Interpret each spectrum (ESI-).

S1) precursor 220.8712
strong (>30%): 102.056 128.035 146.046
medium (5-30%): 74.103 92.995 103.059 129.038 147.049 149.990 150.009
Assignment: Reads as inorganic or metal-containing ion. This scan alone may not settle the call. (p = 0.78). Elutes at 42 s. Energy setting: 35.

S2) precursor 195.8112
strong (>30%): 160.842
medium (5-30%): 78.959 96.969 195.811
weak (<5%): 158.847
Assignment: Reads as inorganic or metal-containing ion. (p = 0.80). Elutes at 43 s. Energy setting: 35.

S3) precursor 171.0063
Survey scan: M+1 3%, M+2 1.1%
strong (>30%): 78.959 [O3P- (C3H8O3 lost)]
medium (5-30%): 96.969 [H2O4P- (C3H6O2 lost)]
weak (<5%): 171.006 [precursor]
Assignment: [M-H]- of C3H9O6P; best candidate, uncertain: Glycerol 3-phosphate, O=P(O)(O)OCC(O)CO. (p = 0.53). Elutes at 43 s. Energy setting: 35.
Candidates for C3H9O6P [M-H]-, with the chance of each: Glycerol 3-phosphate, O=P(O)(O)OCC(O)CO: 0.53; Glycerol 2-phosphate, O=P(O)(O)OC(CO)CO: 0.23; none of these: 0.24

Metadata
Species: Vibrio cholerae
MS platform: Thermo Fusion Orbitrap
Sample metadata: material: bacterial cells; method: rp neg; strain: N16961 background; genotype: wild type; sample source: Bacterial origin
Project: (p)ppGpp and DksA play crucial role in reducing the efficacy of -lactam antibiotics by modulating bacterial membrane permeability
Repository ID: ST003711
